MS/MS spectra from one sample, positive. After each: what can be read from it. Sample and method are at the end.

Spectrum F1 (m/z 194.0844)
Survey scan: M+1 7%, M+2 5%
58.0658 3
71.0736 5
72.0815 68 C4H10N+ loss of C3H6O3S
123.0112 22 C3H7O3S+ loss of C4H9N
135.0442 10
141.0215 5
147.0804 12
149.0596 2
194.0846 100 C7H16NO3S+ (precursor)
Interpretation: Tentative composition C7H16NO3S+. Confidence 0.77. RT = 322 s Energy setting: 35.

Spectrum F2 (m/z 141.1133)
53.0394 10 C4H5+ loss of C2H8N4
71.0611 8 C3H7N2+ loss of C3H6N2
85.0767 38 C4H9N2+ loss of C2H4N2
95.0497 64
98.0717 31 C4H8N3+ loss of C2H5N
105.0451 30
112.0872 87 C5H10N3+ loss of CH3N
123.0551 6
127.1388 6
141.1135 100 C6H13N4+ (precursor)
Interpretation: Tentatively Methenamine, C1N2CN3CN1CN(C2)C3 (C6H12N4, [M+H]+). Confidence 0.61. The spectrum may be mixed. RT = 328 s Energy setting: 35.
Structure candidates for C6H12N4 [M+H]+, most likely first: Methenamine, C1N2CN3CN1CN(C2)C3, p=61%; 1,3,5,7-tetrazatricyclo[5.1.1.13,5]decane, C1N2CN1CN1CN(C1)C2, p=16%; 1,2,3,4,5,6,7,8-octahydropyrazino[2,3-b]pyrazine, C1CNC2=C(N1)NCCN2, p=4%; something else, p=19%

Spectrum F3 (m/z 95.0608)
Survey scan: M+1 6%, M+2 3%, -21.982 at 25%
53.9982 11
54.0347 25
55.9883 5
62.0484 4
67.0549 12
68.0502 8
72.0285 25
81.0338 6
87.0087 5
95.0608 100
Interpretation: Mass differences fit HCN to 68.0502. Small ions: 67.0549 C5H7+. No confident formula. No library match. RT = 327 s Energy setting: 35.

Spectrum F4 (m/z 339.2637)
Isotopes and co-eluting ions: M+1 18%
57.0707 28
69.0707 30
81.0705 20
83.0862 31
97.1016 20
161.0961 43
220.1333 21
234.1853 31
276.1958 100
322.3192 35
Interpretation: Small ions: 97.1016 C7H13+, 83.0862 C6H11+, 81.0705 C6H9+. No confident formula. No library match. RT = 325 s Energy setting: 35.

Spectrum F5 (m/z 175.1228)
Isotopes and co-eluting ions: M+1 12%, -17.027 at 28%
72.0814 2 C4H10N+ loss of C7H5N
87.0446 3
103.0141 2
133.1014 4 C10H13+ loss of CH2N2
148.8467 2
160.0993 3 C10H12N2+•
175.1230 100 C11H15N2+ (precursor)
Interpretation: Tentative composition C11H15N2+. Confidence 0.74. RT = 323 s Energy setting: 35.
Structure candidates for C11H14N2 [M+H]+, most likely first: 1,2,4,7-tetramethylbenzimidazole, Cc1ccc(C)c2c1nc(C)n2C, p=14%; 2-ethyl-5,5-dimethylimidazo[1,2-a]pyridine, CCc1cn2c(n1)C=C=CC2(C)C, p=3%; something else, p=83%

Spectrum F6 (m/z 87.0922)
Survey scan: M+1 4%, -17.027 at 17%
53.0393 4
58.0659 3
70.0658 100 C4H8N+ loss of NH3
87.0922 25 C4H11N2+ (precursor)
Interpretation: Ion C4H11N2+, likely [M+H]+ of C4H10N2; structure open. Confidence 0.87. RT = 327 s Energy setting: 35.

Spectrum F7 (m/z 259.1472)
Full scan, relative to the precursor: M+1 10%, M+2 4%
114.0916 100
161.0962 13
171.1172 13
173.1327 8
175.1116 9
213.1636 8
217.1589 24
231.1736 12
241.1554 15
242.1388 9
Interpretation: Small ions: 171.1172 C13H15+, 114.0916 C6H12NO+. Formula candidates: C12H23N2O2S+ (score 0.20, explains 30%). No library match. RT = 315 s Energy setting: 35.

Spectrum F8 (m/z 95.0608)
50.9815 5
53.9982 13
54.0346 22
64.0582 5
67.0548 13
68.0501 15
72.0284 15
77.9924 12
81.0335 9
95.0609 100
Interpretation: Mass differences fit HCN to 68.0501. Small ions: 68.0501 C4H6N+, 67.0548 C5H7+. No confident formula. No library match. The spectrum may be mixed. RT = 315 s Energy setting: 35.

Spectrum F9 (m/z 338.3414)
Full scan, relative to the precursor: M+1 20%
57.0707 16 C4H9+
69.0706 27 C5H9+
71.0862 14 C5H11+
81.0705 13 C6H9+
83.0861 30 C6H11+
95.0860 15 C7H11+
97.1016 28 C7H13+
303.3045 14 C22H39+ loss of H2O + NH3
321.3150 25
338.3415 100 C22H44NO+ (precursor)
Interpretation: Likely the lipid FA 22:1 amide (C22H43NO, [M+H]+). Confidence 0.85. RT = 326 s Energy setting: 35.

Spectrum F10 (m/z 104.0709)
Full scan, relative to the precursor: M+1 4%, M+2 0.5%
50.8957 4
51.9949 4
57.0342 18 C3H5O+ loss of CH5NO
58.0658 11 C3H8N+ loss of CH2O2
58.9591 4
62.9297 13
64.0609 4
79.0364 5
86.0606 100 C4H8NO+ loss of H2O
104.0710 85 C4H10NO2+ (precursor)
Interpretation: [M+H]+ of C4H9NO2, probably 3-aminoisobutanoic acid, CC(CN)C(=O)O. Confidence 0.78. RT = 317 s Energy setting: 35.
Structure candidates for C4H9NO2 [M+H]+, most likely first: 3-aminoisobutanoic acid, CC(CN)C(=O)O, p=78%; something else, p=22%

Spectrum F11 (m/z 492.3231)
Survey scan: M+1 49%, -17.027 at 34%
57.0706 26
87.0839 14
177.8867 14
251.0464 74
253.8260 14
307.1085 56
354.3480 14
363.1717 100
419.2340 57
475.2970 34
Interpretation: Ion C28H47NO4P+, likely [M+NH4]+ of C28H43O4P; structure open. RT = 321 s Energy setting: 35.

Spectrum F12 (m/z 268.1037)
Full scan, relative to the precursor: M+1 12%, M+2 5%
136.0618 100 C5H6N5+ loss of C5H8O4
268.1039 22 C10H14N5O4+ (precursor)
Interpretation: The ion is C10H14N5O4+. A better scan would help confirm this. Confidence 0.94. RT = 325 s Energy setting: 35.
Structure candidates for C10H13N5O4 [M+H]+, most likely first: 2-(hydroxymethyl)-5-(2-imino-1H-purin-9-yl)oxolane-3,4-diol, N=c1nc2c(c[nH]1)ncn2C1OC(CO)C(O)C1O, p=11%; Adenosine, Nc1ncnc2c1ncn2C1OC(CO)C(O)C1O, p=6%; 2-(6-aminopurin-9-yl)-5-methoxyoxolane-3,4-diol, COC1OC(n2cnc3c(N)ncnc32)C(O)C1O, p=5%; Nc1nncc2c1ncn2C1OC(CO)C(O)C1O, p=3%; something else, p=75%

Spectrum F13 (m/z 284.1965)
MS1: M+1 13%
56.0503 9 C3H6N+
81.0016 7
164.1977 7
176.1070 9 C11H14NO+ loss of C3H12N2O2
193.1339 28 C11H17N2O+ loss of C3H9NO2
221.1286 18 C12H17N2O2+ loss of C2H9NO
239.1389 100 C12H19N2O3+ loss of C2H7N
284.1971 12 C14H26N3O3+ (precursor)
Interpretation: Tentative composition C14H26N3O3+. Confidence 0.86. RT = 321 s Energy setting: 35.

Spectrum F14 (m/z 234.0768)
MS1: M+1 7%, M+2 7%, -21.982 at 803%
57.0706 2
112.0735 17 C4H11NNaO+ loss of C3H6O3S
144.9929 74 C3H6NaO3S+ loss of C4H11NO
163.0036 3
178.1225 8
186.0195 3
187.8828 7
210.8990 6
218.1536 3
234.0768 100 C7H17NNaO4S+ (precursor)
Interpretation: Tentatively C[N+](C)(CCO)CCCS(=O)(=O)[O-] (C7H17NO4S, [M+Na]+). Confidence 0.54. RT = 324 s Energy setting: 35.
Structure candidates for C7H17NO4S [M+Na]+, most likely first: C[N+](C)(CCO)CCCS(=O)(=O)[O-], p=54%; something else, p=46%

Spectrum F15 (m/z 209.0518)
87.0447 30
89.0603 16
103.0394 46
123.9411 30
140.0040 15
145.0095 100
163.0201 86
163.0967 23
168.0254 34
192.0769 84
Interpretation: Small ions: 103.0394 C4H7O3+. No confident formula. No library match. The spectrum may be mixed. RT = 321 s Energy setting: 35.

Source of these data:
Acquired on: Q Exactive
Material: marine particulate matter on filter
Time: 12 hours
Treatment: 13C7,15N-labelled homarine
Latitude and longitude as deposited: 48.15 N, 123.01 W
Setting: Puget Sound seawater, 8 m depth, summer
Method: HILIC positive mode DDA
Dose: 90 nM
Data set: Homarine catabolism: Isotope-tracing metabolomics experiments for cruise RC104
